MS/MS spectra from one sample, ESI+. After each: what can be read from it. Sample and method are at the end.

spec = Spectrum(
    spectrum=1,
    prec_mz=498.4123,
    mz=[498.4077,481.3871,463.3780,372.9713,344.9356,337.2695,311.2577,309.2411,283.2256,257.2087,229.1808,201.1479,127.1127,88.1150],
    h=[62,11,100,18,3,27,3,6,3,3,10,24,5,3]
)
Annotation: Mass differences fit NH3 to 481.3871, H2O + NH3 to 463.3780. Tentative formulas, best first: C29H56NO5+ 0.88. Top candidate: [M+NH4]+ of C29H52O5. Assuming C29H56NO5+: assigned ions: 463.3780 C29H51O4+, 201.1479 C11H21O3+. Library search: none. RT 301 s.

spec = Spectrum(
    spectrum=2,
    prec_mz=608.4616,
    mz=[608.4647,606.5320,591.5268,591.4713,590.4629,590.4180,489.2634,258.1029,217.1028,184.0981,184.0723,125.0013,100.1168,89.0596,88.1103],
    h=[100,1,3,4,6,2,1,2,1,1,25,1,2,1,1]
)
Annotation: Tentatively the lipid LPC 24:0 (C32H66NO7P, [M+H]+). Estimated probability 0.52. RT 304 s.

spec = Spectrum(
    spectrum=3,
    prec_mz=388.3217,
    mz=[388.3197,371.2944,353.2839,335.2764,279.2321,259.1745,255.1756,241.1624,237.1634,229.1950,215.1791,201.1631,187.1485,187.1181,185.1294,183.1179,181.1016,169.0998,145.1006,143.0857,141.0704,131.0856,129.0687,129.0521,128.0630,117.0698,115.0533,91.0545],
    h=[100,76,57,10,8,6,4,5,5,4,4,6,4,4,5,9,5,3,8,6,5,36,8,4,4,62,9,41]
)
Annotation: Tentative formulas, best first: C25H42NO2+ 0.70. Top candidate: [M+H]+ of C25H41NO2. Assuming C25H42NO2+: assigned ions: 371.2944 C25H39O2+, 353.2839 C25H37O+, 117.0698 C9H9+, 91.0545 C7H7+. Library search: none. RT 308 s.

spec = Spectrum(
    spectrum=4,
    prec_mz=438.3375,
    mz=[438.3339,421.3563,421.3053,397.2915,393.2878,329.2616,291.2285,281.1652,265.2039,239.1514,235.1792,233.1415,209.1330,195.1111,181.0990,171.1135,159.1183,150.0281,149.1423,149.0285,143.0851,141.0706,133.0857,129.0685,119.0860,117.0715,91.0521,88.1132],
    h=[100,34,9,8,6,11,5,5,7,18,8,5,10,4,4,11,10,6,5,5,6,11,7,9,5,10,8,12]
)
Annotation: Small ions: 143.0851 C11H11+, 141.0706 C11H9+, 119.0860 C9H11+. Formula: undetermined. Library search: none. RT 309 s.

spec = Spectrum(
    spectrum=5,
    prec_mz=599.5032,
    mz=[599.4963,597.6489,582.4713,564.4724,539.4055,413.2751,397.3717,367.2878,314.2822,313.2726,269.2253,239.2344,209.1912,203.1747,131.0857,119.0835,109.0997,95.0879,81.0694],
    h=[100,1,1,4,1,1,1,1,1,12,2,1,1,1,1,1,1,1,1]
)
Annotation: Small ions: 131.0857 C10H11+, 81.0694 C6H9+. Formula: undetermined. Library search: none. RT 309 s.

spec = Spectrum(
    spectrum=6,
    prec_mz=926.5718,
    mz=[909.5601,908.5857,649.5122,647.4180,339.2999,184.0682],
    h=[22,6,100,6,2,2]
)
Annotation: Ion C49H85NO13P+, likely [M+NH4]+ of C49H81O13P; structure open. Likely class: Glycerophospholipids. Estimated probability 0.86. RT 311 s.

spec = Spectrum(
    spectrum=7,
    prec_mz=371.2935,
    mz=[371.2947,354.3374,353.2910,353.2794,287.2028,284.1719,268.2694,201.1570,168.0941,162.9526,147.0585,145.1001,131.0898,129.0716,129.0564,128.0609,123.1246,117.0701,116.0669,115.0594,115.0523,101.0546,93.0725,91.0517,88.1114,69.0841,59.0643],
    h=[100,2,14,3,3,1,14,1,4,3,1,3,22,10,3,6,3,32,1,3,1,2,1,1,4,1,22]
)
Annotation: Tentative composition C25H39O2+. RT 314 s.

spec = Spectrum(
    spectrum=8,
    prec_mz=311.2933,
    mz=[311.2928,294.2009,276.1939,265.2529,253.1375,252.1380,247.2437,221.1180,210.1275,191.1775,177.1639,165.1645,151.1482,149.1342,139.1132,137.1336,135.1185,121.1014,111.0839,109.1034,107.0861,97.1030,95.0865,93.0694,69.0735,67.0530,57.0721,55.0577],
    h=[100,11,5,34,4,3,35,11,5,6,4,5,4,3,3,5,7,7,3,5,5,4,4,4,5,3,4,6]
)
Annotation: Mass differences fit C2H6O to 265.2529. Fragments: 265.2529 C18H33O+, 165.1645 C12H21+, 151.1482 C11H19+, 121.1014 C9H13+, 107.0861 C8H11+, 95.0865 C7H11+. Composition C20H39O2+; not identified further. RT 316 s.

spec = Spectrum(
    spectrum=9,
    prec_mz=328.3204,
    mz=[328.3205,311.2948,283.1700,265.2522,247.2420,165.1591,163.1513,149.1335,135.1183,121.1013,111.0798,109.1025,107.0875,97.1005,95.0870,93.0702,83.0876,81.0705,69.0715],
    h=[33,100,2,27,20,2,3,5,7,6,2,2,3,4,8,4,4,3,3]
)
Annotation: Mass differences fit NH3 to 311.2948. Peaks explained: 311.2948 C20H39O2+, 265.2522 C18H33O+, 247.2420 C18H31+, 121.1013 C9H13+. Likely the lipid FA 18:1 ethyl ester (C20H38O2, [M+NH4]+). Estimated probability 0.72. RT 319 s.

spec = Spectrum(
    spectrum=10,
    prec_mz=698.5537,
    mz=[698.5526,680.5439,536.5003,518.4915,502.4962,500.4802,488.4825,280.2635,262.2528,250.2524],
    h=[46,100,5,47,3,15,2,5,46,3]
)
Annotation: Mass differences fit H2O to 680.5439, C6H12O6 to 518.4915. Assigned ions: 680.5439 C40H74NO7+, 518.4915 C34H64NO2+. Tentatively the lipid HexCer 34:2;O2 (C40H75NO8, [M+H]+). Estimated probability 0.52. RT 334 s.

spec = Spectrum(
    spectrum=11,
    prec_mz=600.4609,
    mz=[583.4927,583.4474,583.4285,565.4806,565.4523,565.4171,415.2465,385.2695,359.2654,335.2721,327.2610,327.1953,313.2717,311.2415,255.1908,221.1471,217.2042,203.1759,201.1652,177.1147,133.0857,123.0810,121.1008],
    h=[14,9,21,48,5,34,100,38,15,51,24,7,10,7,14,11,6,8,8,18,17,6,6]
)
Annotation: Assigned ions: 415.2465 C25H35O5+, 335.2721 C25H35+, 327.1953 C21H27O3+. Tentative composition C37H62NO5+. RT 337 s.

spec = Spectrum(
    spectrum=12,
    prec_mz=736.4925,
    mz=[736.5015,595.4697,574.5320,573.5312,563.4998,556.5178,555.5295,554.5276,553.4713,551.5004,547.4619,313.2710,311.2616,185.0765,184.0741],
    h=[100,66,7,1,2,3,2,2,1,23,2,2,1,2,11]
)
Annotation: Formula: undetermined. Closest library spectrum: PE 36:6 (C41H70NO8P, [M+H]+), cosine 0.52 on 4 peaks; too weak to name it. RT 337 s.

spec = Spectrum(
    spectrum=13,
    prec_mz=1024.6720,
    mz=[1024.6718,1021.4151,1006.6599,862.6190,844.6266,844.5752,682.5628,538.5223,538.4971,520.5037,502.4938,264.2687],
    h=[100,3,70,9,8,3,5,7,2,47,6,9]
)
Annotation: Tentative composition C52H98NO18+. This scan alone may not settle the call. RT 338 s.

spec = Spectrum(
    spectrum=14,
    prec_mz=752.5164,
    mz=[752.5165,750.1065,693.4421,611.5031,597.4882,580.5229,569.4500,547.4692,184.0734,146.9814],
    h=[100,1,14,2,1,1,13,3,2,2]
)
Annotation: Mass differences fit C2H8NO4P to 611.5031. Composition C40H76NNaO8P+; not identified further. Likely class: Glycerophospholipids. Estimated probability 0.98. RT 340 s.

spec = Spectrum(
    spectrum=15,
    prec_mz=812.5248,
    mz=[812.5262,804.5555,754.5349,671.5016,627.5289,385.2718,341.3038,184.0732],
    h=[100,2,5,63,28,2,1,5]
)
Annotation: Tentative composition C47H75NO8P+. RT 340 s.

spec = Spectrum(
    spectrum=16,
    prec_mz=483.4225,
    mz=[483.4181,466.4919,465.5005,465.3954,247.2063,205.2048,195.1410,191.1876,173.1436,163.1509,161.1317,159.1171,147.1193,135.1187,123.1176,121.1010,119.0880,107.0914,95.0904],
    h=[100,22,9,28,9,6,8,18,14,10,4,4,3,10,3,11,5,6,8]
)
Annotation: Small ions: 161.1317 C12H17+, 159.1171 C12H15+, 123.1176 C9H15+, 121.1010 C9H13+. Formula: undetermined. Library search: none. RT 344 s.

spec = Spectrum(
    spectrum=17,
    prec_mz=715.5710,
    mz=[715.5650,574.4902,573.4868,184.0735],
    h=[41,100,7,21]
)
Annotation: Tentative composition C40H80N2O6P+. RT 345 s.

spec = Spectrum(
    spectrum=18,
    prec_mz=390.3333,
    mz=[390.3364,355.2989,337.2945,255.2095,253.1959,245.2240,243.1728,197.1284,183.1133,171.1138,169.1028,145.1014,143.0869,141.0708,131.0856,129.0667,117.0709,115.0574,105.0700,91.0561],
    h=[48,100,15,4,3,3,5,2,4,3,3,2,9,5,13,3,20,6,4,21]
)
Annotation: Mass differences fit H2O + NH3 to 355.2989. Small ions: 141.0708 C11H9+, 131.0856 C10H11+, 117.0709 C9H9+. Tentative formulas, best first: C25H44NO2+ 0.39. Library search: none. RT 347 s.

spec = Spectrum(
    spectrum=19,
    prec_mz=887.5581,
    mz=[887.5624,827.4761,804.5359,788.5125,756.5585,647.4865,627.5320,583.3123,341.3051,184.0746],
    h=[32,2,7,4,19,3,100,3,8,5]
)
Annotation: Main product ions: 627.5320 C41H71O4+, 341.3051 C21H41O3+. Tentatively the lipid PI 38:4 (C47H83O13P, [M+H]+). Estimated probability 0.58. RT 349 s.

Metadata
Source: Mus musculus
Study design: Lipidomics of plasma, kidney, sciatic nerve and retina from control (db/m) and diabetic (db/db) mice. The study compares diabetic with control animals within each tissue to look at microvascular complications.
Health: diabetic
Material: kidney
Genotype: db/db
Enos background: +/+
Study: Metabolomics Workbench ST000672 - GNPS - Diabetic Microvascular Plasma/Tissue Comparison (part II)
